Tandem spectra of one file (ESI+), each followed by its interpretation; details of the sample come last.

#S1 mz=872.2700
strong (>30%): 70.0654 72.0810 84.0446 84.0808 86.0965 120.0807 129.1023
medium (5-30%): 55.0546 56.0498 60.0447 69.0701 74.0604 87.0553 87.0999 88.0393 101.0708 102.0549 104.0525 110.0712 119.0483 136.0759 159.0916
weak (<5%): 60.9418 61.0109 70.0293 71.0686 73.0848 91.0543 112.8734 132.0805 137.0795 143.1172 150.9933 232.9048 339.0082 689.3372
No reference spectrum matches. No formula scored well. Low-mass fragments fit 159.0916 C10H11N2+, 136.0759 C8H10NO+, 129.1023 C6H13N2O+, 120.0807 C8H10N+, 110.0712 C5H8N3+, 102.0549 C4H8NO2+, 101.0708 C4H9N2O+, 88.0393 C3H6NO2+, 87.0553 C3H7N2O+, 86.0965 C5H12N+, 84.0808 C5H10N+, 84.0446 C4H6NO+, 74.0604 C3H8NO+, 72.0810 C4H10N+, 70.0654 C4H8N+, 69.0701 C5H9+, 60.0447 C2H6NO+, 56.0498 C3H6N+, 55.0546 C4H7+. RT 301 s.

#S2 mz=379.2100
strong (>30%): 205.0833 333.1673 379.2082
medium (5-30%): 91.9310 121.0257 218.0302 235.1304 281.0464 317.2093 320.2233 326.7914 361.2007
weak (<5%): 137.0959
Likely formula C19H32O6 ([M+Na]+, ion C19H32NaO6+). Confidence 0.73. RT 303 s.
Fragment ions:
379.2082 C19H32NaO6+ precursor
333.1673 C17H26NaO5+ (C2H6O lost)
317.2093 C18H30NaO3+ (CH2O3 lost)
235.1304 C12H20NaO3+
205.0833 C10H14NaO3+
137.0959 C9H13O+
121.0257 C5H6NaO2+

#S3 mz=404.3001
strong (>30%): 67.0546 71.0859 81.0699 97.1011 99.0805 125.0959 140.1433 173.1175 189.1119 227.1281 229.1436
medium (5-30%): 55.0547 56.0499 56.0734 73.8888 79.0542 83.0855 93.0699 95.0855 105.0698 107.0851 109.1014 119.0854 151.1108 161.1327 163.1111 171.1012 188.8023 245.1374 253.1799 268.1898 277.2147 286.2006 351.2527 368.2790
Ion formula probably C21H42NO6+. Confidence 0.75. RT 303 s.
Fragment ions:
368.2790 C21H38NO4+ (2 H2O lost)
351.2527 C21H35O4+ (2 H2O + NH3 lost)
286.2006 C15H28NO4+
245.1374 C12H21O5+
229.1436 C12H21O4+
189.1119 C9H17O4+
173.1175 C9H17O3+
171.1012 C9H15O3+
163.1111 C11H15O+
161.1327 C12H17+
151.1108 C10H15O+
140.1433 C9H18N+
125.0959 C8H13O+
119.0854 C9H11+
109.1014 C8H13+
107.0851 C8H11+
105.0698 C8H9+
99.0805 C6H11O+
97.1011 C7H13+
95.0855 C7H11+
93.0699 C7H9+
83.0855 C6H11+
81.0699 C6H9+
79.0542 C6H7+
71.0859 C5H11+
67.0546 C5H7+
56.0499 C3H6N+
55.0547 C4H7+

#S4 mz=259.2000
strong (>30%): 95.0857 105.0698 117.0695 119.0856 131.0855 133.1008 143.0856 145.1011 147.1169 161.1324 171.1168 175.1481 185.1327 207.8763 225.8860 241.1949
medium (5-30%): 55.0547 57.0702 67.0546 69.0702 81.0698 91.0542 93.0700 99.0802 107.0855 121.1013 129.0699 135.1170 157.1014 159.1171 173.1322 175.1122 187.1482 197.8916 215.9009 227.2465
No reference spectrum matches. No formula scored well. Low-mass fragments fit 99.0802 C6H11O+, 95.0857 C7H11+, 81.0698 C6H9+, 69.0702 C5H9+, 67.0546 C5H7+, 57.0702 C4H9+, 55.0547 C4H7+. RT 306 s.

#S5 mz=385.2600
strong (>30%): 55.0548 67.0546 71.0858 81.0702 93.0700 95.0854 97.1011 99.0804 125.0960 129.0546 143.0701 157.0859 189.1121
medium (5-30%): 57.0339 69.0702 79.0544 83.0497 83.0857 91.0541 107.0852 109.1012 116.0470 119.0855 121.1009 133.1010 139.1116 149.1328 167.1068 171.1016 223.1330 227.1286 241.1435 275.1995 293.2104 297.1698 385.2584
Ion formula probably C21H37O6+. Confidence 0.89. RT 310 s.
Fragment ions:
385.2584 C21H37O6+ precursor
297.1698 C16H25O5+ (C5H12O lost)
293.2104 C18H29O3+ (C3H8O3 lost)
275.1995 C18H27O2+
241.1435 C13H21O4+
227.1286 C12H19O4+
223.1330 C13H19O3+
189.1121 C9H17O4+
171.1016 C9H15O3+
167.1068 C10H15O2+
157.0859 C8H13O3+
149.1328 C11H17+
143.0701 C7H11O3+
139.1116 C9H15O+
133.1010 C10H13+
129.0546 C6H9O3+
125.0960 C8H13O+
121.1009 C9H13+
119.0855 C9H11+
109.1012 C8H13+
107.0852 C8H11+
99.0804 C6H11O+
97.1011 C7H13+
95.0854 C7H11+
93.0700 C7H9+
91.0541 C7H7+
83.0857 C6H11+
83.0497 C5H7O+
81.0702 C6H9+
79.0544 C6H7+
71.0858 C5H11+
69.0702 C5H9+
67.0546 C5H7+
57.0339 C3H5O+
55.0548 C4H7+

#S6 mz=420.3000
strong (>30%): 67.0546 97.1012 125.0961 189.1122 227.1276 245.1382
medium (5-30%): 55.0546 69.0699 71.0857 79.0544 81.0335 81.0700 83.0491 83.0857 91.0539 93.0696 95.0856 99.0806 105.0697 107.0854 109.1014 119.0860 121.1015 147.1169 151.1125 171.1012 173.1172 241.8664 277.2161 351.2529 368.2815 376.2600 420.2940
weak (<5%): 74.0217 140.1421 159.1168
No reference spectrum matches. No formula scored well. Low-mass fragments fit 173.1172 C9H17O3+, 171.1012 C9H15O3+, 147.1169 C11H15+, 125.0961 C8H13O+, 121.1015 C9H13+, 119.0860 C9H11+, 109.1014 C8H13+, 107.0854 C8H11+, 105.0697 C8H9+, 99.0806 C6H11O+, 97.1012 C7H13+, 95.0856 C7H11+, 93.0696 C7H9+, 91.0539 C7H7+, 83.0857 C6H11+, 83.0491 C5H7O+, 81.0700 C6H9+, 81.0335 C5H5O+, 79.0544 C6H7+, 71.0857 C5H11+, 69.0699 C5H9+, 67.0546 C5H7+, 55.0546 C4H7+. RT 317 s.

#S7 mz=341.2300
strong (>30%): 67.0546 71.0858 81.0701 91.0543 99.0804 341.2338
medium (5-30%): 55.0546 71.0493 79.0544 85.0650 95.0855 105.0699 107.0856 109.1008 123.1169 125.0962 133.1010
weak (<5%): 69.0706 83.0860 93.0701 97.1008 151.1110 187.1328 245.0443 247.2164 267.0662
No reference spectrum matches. No formula scored well. Low-mass fragments fit 133.1010 C10H13+, 125.0962 C8H13O+, 123.1169 C9H15+, 109.1008 C8H13+, 107.0856 C8H11+, 105.0699 C8H9+, 99.0804 C6H11O+, 95.0855 C7H11+, 91.0543 C7H7+, 85.0650 C5H9O+, 81.0701 C6H9+, 79.0544 C6H7+, 71.0858 C5H11+, 71.0493 C4H7O+, 67.0546 C5H7+, 55.0546 C4H7+. RT 320 s.

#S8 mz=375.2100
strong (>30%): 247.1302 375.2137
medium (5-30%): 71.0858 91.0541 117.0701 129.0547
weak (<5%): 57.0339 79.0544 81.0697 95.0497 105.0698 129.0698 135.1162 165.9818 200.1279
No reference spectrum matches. No formula scored well. Low-mass fragments fit 135.1162 C10H15+, 129.0698 C10H9+, 129.0547 C6H9O3+, 117.0701 C9H9+, 105.0698 C8H9+, 95.0497 C6H7O+, 91.0541 C7H7+, 81.0697 C6H9+, 79.0544 C6H7+, 71.0858 C5H11+, 57.0339 C3H5O+. RT 329 s.

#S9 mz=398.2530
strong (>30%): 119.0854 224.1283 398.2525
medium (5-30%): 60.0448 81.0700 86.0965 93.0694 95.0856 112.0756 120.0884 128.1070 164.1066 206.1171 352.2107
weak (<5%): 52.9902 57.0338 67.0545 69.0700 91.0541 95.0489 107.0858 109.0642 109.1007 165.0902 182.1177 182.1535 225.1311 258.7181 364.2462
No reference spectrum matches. Ranked ion formulas (unconfirmed): C21H36NO6+, score 0.84. If C21H36NO6+: peaks explained: 352.2107 C19H30NO5+, 224.1283 C12H18NO3+, 206.1171 C12H16NO2+, 182.1535 C11H20NO+, 182.1177 C10H16NO2+, 164.1066 C10H14NO+, 119.0854 C9H11+, 109.1007 C8H13+, 107.0858 C8H11+, 95.0856 C7H11+, 95.0489 C6H7O+, 93.0694 C7H9+, 81.0700 C6H9+, 69.0700 C5H9+. Precursor loses C2H6O to 352.2107. RT 330 s.

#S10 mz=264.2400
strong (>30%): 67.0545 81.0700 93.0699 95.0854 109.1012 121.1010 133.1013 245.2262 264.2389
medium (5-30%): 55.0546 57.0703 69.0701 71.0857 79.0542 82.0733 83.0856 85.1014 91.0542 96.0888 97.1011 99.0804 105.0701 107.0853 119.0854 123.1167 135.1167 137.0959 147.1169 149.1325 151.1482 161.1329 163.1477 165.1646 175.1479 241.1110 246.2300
The ion is C18H31O+. Likely class: Fatty Acyls. What was isolated is the M+1 isotope of that ion. Confidence 0.95. RT 375 s.

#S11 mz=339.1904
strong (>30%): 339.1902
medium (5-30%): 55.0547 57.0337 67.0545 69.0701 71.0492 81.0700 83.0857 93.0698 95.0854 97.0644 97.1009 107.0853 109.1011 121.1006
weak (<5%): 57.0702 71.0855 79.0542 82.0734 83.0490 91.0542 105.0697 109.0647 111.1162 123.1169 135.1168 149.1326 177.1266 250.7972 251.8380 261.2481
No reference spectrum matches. Ranked ion formulas (unconfirmed): C17H27N2O5+, score 0.43. Low-mass fragments fit 149.1326 C11H17+, 135.1168 C10H15+, 123.1169 C9H15+, 121.1006 C9H13+, 109.1011 C8H13+, 109.0647 C7H9O+, 107.0853 C8H11+, 105.0697 C8H9+, 97.1009 C7H13+, 97.0644 C6H9O+, 95.0854 C7H11+, 93.0698 C7H9+, 91.0542 C7H7+, 83.0857 C6H11+, 83.0490 C5H7O+, 81.0700 C6H9+, 79.0542 C6H7+, 71.0855 C5H11+, 71.0492 C4H7O+, 69.0701 C5H9+, 67.0545 C5H7+, 57.0702 C4H9+, 57.0337 C3H5O+, 55.0547 C4H7+. RT 381 s.

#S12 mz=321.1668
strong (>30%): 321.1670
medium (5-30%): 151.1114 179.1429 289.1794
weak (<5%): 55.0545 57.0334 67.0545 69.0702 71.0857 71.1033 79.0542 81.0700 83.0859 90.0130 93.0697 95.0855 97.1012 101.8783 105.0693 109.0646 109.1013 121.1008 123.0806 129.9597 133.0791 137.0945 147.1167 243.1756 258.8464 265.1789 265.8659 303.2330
Ion formula probably C13H25N2O7+. This spectrum alone may not be enough to confirm it. Confidence 0.71. RT 383 s.
Fragment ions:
321.1670 C13H25N2O7+ precursor
179.1429 C12H19O+
151.1114 C10H15O+
147.1167 C11H15+
123.0806 C8H11O+
121.1008 C9H13+
109.1013 C8H13+
109.0646 C7H9O+
105.0693 C8H9+
97.1012 C7H13+
95.0855 C7H11+
93.0697 C7H9+
83.0859 C6H11+
81.0700 C6H9+
79.0542 C6H7+
71.0857 C5H11+
69.0702 C5H9+
67.0545 C5H7+
57.0334 C3H5O+
55.0545 C4H7+

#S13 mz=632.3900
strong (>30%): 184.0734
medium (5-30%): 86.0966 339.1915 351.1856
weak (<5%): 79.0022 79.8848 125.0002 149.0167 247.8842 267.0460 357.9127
Tentatively the lipid PC 24:3;O (C32H58NO9P, [M+H]+). Confidence 0.81. RT 386 s.
Fragment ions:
184.0734 C5H15NO4P+
125.0002 C2H6O4P+
86.0966 C5H12N+

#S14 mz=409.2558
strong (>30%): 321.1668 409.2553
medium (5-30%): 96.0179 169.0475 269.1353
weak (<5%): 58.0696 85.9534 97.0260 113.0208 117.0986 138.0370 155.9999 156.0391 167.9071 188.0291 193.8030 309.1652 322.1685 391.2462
Likely formula C21H38O6 ([M+Na]+, ion C21H38NaO6+). Confidence 0.77. RT 418 s.
Fragment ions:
409.2553 C21H38NaO6+ precursor
391.2462 C21H36NaO5+ (H2O lost)
321.1668 C16H26NaO5+ (C5H12O lost)
269.1353 C12H22NaO5+
169.0475 C6H10NaO4+
113.0208 C3H6NaO3+
97.0260 C3H6NaO2+

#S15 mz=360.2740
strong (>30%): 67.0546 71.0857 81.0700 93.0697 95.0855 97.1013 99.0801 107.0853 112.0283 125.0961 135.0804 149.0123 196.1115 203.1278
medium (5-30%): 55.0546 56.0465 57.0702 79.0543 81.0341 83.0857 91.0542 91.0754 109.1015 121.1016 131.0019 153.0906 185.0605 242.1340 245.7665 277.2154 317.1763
Likely formula C19H34O5 ([M+NH4]+, ion C19H38NO5+). Confidence 0.85. RT 420 s.
Fragment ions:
277.2154 C18H29O2+ (CH9NO3 lost)
203.1278 C10H19O4+
153.0906 C9H13O2+
135.0804 C9H11O+
125.0961 C8H13O+
121.1016 C9H13+
109.1015 C8H13+
107.0853 C8H11+
99.0801 C6H11O+
97.1013 C7H13+
95.0855 C7H11+
93.0697 C7H9+
91.0754 C4H11O2+
91.0542 C7H7+
83.0857 C6H11+
81.0700 C6H9+
81.0341 C5H5O+
79.0543 C6H7+
71.0857 C5H11+
67.0546 C5H7+
57.0702 C4H9+
55.0546 C4H7+
Structure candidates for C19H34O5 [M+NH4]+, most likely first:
10-nonanoyloxy-10-oxodecanoic acid, CCCCCCCCC(=O)OC(=O)CCCCCCCCC(=O)O 8%
9-decanoyloxy-9-oxononanoic acid, CCCCCCCCCC(=O)OC(=O)CCCCCCCC(=O)O 4%
none of these 88%

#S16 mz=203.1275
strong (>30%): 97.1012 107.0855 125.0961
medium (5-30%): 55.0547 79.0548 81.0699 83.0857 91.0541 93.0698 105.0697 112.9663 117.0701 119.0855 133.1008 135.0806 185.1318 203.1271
Tentatively COC(=O)CCCCCCCC(=O)O or a related isomer (C10H18O4, [M+H]+). Confidence 0.51. RT 444 s.
Fragment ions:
203.1271 C10H19O4+ precursor
135.0806 C9H11O+ (CH8O3 lost)
125.0961 C8H13O+ (C2H6O3 lost)
119.0855 C9H11+ (CH8O4 lost)
117.0701 C9H9+ (CH10O4 lost)
107.0855 C8H11+ (C2H8O4 lost)
105.0697 C8H9+ (C2H10O4 lost)
97.1012 C7H13+
93.0698 C7H9+
91.0541 C7H7+
83.0857 C6H11+
81.0699 C6H9+
79.0548 C6H7+
55.0547 C4H7+
Structure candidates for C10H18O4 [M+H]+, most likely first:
COC(=O)CCCCCCCC(=O)O 37%
Sebacic acid, O=C(O)CCCCCCCCC(=O)O 9%
none of these 54%

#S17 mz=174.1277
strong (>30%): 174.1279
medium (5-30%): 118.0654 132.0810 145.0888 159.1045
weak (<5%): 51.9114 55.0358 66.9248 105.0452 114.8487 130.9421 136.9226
Tentatively 2,2,4-Trimethyl-1,2-dihydroquinoline, CC1=CC(C)(C)Nc2ccccc21 (C12H15N, [M+H]+). Confidence 0.55. RT 638 s.
Fragment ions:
174.1279 C12H16N+ precursor
159.1045 C11H13N+•
145.0888 C10H11N+•
132.0810 C9H10N+ (C3H6 lost)
118.0654 C8H8N+ (C4H8 lost)
Structure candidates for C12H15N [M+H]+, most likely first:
2,2,4-Trimethyl-1,2-dihydroquinoline, CC1=CC(C)(C)Nc2ccccc21 55%
none of these 45%

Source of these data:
Source: Mus musculus
Instrument: Q Exactive
Method: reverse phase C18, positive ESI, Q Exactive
Extract: methanol-water (1:1)
Material: ileum
Title: ABX 3D Mouse Plates 1-16
MassIVE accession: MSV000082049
